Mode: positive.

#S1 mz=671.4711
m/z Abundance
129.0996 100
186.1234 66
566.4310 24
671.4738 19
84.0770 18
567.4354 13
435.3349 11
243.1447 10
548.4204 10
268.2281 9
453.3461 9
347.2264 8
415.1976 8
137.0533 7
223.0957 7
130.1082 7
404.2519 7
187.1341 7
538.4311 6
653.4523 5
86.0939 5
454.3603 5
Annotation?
Ion C33H63N6O8+, likely [M+H]+ of C33H62N6O8; structure open. Retention time: 6.8 min.
Assigned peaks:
- 671.4738 precursor
- 435.3349 C26H45NO4+•
- 347.2264 C15H31N4O5+
- 243.1447 C10H19N4O3+
- 186.1234 C8H16N3O2+

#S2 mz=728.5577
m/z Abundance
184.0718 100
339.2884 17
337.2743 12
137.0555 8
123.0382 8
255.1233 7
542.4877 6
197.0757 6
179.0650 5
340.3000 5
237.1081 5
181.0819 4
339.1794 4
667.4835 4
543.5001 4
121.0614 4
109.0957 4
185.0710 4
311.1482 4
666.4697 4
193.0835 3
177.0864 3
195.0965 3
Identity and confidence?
The ion is C41H79NO7P+. A better scan would help confirm this. Retention time: 9.9 min.
Assigned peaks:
- 340.3000 C24H38N+
- 339.2884 C21H39O3+
- 337.2743 C21H37O3+
- 184.0718 C5H15NO4P+

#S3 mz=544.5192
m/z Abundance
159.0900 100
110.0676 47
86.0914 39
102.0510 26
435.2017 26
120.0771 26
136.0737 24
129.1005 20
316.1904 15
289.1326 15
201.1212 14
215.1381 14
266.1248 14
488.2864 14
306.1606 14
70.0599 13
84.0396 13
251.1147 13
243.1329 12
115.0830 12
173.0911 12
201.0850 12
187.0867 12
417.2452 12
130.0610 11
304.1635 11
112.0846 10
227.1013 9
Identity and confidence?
By mass alone: 173.0911 C7H13N2O3+. Retention time: 4.1 min.

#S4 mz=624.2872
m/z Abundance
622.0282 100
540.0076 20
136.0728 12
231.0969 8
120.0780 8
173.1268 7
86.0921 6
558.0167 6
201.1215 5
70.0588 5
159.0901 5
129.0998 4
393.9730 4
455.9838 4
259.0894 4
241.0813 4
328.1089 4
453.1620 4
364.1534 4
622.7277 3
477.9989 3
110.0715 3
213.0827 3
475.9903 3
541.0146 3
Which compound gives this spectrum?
Ion C28H42N5O11+, likely [M+H]+ of C28H41N5O11; structure open. Some main peaks are unassigned, so the spectrum may be mixed. Retention time: 4.1 min.

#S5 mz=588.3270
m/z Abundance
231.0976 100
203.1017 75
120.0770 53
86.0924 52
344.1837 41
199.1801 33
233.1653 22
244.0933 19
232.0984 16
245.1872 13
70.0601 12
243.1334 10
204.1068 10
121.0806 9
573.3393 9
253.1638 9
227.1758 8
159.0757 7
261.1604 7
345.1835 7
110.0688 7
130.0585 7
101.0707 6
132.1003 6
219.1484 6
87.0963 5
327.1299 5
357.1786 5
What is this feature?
By mass alone: 159.0757 C6H11N2O3+, 101.0707 C4H9N2O+. Retention time: 4.4 min.

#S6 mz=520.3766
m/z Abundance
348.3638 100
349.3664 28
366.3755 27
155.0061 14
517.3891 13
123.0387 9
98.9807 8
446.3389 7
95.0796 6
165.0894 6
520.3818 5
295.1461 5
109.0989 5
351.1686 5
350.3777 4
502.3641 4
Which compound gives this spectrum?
Tentative composition C27H55NO6P+. A better scan would help confirm this. Retention time: 9.5 min.

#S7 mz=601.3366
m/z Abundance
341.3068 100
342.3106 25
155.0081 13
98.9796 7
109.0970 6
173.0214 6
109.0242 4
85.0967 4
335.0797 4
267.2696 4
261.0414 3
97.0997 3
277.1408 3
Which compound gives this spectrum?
Tentative composition C27H54O12P+. Another ion of the same compound would help confirm this. Retention time: 8.4 min.

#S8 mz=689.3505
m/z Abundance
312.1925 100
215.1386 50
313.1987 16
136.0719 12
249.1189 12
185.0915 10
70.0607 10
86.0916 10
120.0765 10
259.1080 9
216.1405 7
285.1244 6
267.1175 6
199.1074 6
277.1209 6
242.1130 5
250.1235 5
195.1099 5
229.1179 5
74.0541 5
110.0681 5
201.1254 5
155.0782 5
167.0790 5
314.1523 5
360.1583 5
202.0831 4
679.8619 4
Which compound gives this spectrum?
Ion C33H49N6O10+, likely [M+H]+ of C33H48N6O10; structure open. Retention time: 4.0 min.
Ranked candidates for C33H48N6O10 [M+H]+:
- CC(C)C(NC(=O)C1CCCN1C(=O)C1CCCN1C(=O)C(NC(=O)C(Cc1ccccc1)NC(=O)C(N)CCC(=O)O)C(C)O)C(=O)O (in silico) 0.21
- none of these 0.79
Assigned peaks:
- 314.1523 C22H20NO+
- 277.1209 C19H17O2+
- 259.1080 C14H15N2O3+
- 249.1189 C8H17N4O5+
- 242.1130 C10H16N3O4+
- 215.1386 C10H19N2O3+
- 199.1074 C9H15N2O3+
- 185.0915 C8H13N2O3+
- 136.0719 C3H10N3O3+

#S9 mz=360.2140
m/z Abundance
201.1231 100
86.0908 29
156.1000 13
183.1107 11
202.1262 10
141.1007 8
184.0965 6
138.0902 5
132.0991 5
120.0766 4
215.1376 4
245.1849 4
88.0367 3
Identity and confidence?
[M+H]+ of C16H29N3O6; a weak lead is Asp-Leu-Ile, CCC(C)C(NC(=O)C(CC(C)C)NC(=O)C(N)CC(=O)O)C(=O)O or something close to it. Retention time: 3.8 min.
Ranked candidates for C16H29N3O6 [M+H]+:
- Asp-Ile-Ile, CCC(C)C(NC(=O)C(NC(=O)C(N)CC(=O)O)C(C)CC)C(=O)O 0.11
- Asp-Leu-Ile, CCC(C)C(NC(=O)C(CC(C)C)NC(=O)C(N)CC(=O)O)C(=O)O 0.08
- Asp-Leu-Leu, CC(C)CC(NC(=O)C(CC(C)C)NC(=O)C(N)CC(=O)O)C(=O)O 0.07
- Asp-Ile-Leu, CCC(C)C(NC(=O)C(N)CC(=O)O)C(=O)NC(CC(C)C)C(=O)O 0.07
- none of these 0.67
Assigned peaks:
- 215.1376 C10H19N2O3+ (C6H11NO3 lost)
- 201.1231 C9H17N2O3+ (C7H13NO3 lost)
- 184.0965 C9H14NO3+ (C7H16N2O3 lost)
- 141.1007 C7H13N2O+
- 138.0902 C8H12NO+

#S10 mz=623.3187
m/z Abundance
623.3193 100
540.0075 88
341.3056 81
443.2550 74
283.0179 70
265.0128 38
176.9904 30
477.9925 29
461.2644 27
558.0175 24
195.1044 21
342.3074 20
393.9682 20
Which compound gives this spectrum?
The ion is C27H53NaO12P+. A better scan would help confirm this. Retention time: 8.4 min.

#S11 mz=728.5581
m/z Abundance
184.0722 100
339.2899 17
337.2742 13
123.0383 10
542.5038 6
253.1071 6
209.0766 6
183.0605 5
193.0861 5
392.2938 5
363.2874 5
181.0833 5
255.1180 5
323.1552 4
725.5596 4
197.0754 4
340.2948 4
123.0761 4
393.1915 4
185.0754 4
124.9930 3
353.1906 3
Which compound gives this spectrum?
The ion is C41H79NO7P+. Likely class: Glycerophospholipids. A better scan would help confirm this. Retention time: 9.6 min.
Assigned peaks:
- 392.2938 C27H38NO+
- 363.2874 C23H39O3+
- 339.2899 C21H39O3+
- 337.2742 C21H37O3+
- 193.0861 C11H13O3+
- 184.0722 C5H15NO4P+

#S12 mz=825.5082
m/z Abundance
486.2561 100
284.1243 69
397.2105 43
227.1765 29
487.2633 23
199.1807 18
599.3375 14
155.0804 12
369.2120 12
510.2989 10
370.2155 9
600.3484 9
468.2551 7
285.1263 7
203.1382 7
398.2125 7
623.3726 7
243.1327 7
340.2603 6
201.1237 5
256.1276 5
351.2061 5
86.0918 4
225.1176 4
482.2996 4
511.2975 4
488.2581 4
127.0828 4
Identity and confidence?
Tentative composition C39H69N8O11+. Retention time: 4.7 min.
Assigned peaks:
- 482.2996 C28H40N3O4+
- 351.2061 C22H27N2O2+
- 256.1276 C11H18N3O4+
- 243.1327 C11H19N2O4+
- 225.1176 C6H17N4O5+
- 203.1382 C9H19N2O3+
- 201.1237 C9H17N2O3+
- 199.1807 C11H23N2O+
- 155.0804 C7H11N2O2+

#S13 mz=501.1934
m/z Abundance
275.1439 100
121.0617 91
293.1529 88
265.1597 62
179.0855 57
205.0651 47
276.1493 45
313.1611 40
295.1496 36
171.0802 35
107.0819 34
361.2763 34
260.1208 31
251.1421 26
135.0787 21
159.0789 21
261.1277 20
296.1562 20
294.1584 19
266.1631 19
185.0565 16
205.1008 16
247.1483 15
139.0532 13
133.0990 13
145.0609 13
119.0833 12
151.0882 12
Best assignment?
[M+H]+ of C25H31F3O5S, probably Fluticasone propionate, CCC(=O)OC1(C(=O)SCF)C(C)CC2C3CC(F)C4=CC(=O)C=CC4(C)C3(F)C(O)CC21C. Likely class: Steroids and steroid derivatives. Retention time: 7.4 min.
Ranked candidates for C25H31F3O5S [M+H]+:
- Fluticasone propionate, CCC(=O)OC1(C(=O)SCF)C(C)CC2C3CC(F)C4=CC(=O)C=CC4(C)C3(F)C(O)CC21C 0.84
- CC1CC2C3CC(F)C4=CC(=O)C=CC4(C)C3(F)C(O)CC2(C)C1(CC(=O)CO)C(=O)SCF 0.04
- none of these 0.12
Assigned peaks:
- 185.0565 C10H8F3+
- 139.0532 C11H7+

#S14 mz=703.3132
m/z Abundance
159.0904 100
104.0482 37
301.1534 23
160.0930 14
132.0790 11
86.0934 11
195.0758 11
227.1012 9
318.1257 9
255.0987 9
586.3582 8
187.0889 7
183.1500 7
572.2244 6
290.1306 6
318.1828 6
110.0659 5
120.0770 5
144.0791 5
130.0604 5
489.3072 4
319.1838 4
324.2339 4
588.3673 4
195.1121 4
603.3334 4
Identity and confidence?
Tentative composition C33H47N6O9S+. Retention time: 5.2 min.
Assigned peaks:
- 324.2339 C19H34NOS+
- 227.1012 C10H15N2O4+
- 195.0758 C9H11N2O3+
- 187.0889 C8H15N2OS+
- 159.0904 C10H11N2+
- 130.0604 C4H8N3O2+
- 104.0482 C7H6N+

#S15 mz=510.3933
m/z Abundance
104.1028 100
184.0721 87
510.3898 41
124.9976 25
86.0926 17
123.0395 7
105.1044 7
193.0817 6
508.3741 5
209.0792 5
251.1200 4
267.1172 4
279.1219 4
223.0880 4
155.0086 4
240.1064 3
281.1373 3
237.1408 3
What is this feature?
The ion is C26H57NO6P+. Some main peaks are unassigned, so the spectrum may be mixed. Retention time: 8.7 min.

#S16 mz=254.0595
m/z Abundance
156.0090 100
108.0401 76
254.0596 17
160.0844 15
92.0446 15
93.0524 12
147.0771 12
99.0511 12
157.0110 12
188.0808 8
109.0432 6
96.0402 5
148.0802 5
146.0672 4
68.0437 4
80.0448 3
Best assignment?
Tentative composition C10H12N3O3S+. A better scan would help confirm this. Retention time: 3.9 min.

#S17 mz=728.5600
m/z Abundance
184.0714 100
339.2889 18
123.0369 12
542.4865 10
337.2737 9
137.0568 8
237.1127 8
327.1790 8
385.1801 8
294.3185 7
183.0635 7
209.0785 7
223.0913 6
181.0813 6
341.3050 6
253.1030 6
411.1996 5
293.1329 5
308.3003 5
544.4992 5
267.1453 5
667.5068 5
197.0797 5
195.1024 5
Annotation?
The ion is C41H79NO7P+. A better scan would help confirm this. Retention time: 9.4 min.
Assigned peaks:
- 667.5068 C39H72O6P+ (C2H7NO lost)
- 341.3050 C21H41O3+
- 339.2889 C21H39O3+
- 337.2737 C21H37O3+
- 237.1127 C13H17O4+
- 197.0797 C10H13O4+
- 184.0714 C9H12O4+•
- 183.0635 C9H11O4+

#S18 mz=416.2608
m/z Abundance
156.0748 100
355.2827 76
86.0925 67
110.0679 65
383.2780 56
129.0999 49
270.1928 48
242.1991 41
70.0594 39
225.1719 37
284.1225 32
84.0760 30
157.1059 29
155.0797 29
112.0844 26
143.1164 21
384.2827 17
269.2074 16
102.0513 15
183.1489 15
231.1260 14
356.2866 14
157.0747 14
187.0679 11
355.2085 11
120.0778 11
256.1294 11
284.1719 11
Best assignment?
By mass alone: 157.0747 C10H9N2+. Retention time: 3.8 min.

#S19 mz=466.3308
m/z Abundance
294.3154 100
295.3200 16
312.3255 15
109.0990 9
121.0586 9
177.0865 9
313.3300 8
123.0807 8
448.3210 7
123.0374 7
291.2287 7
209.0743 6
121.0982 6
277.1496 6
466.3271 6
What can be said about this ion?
Tentative composition C23H49NO6P+. The call may need more than this one scan. Retention time: 8.8 min.
Assigned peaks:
- 466.3271 precursor
- 312.3255 C20H42NO+ (C3H7O5P lost)
- 294.3154 C20H40N+ (C3H9O6P lost)
- 123.0807 C8H11O+

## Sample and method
Species: Homo sapiens
Instrument: maXis
Preparation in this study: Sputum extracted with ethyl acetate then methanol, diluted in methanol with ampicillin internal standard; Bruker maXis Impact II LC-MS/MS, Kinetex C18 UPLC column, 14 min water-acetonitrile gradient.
This injection: extract: ethyl acetate and methanol; clinical group: cystic fibrosis; method: Bruker maXis Impact II, C18 reversed-phase LC-MS/MS; material: sputum
Data set: Longitudinal CF Sputum Samples
MassIVE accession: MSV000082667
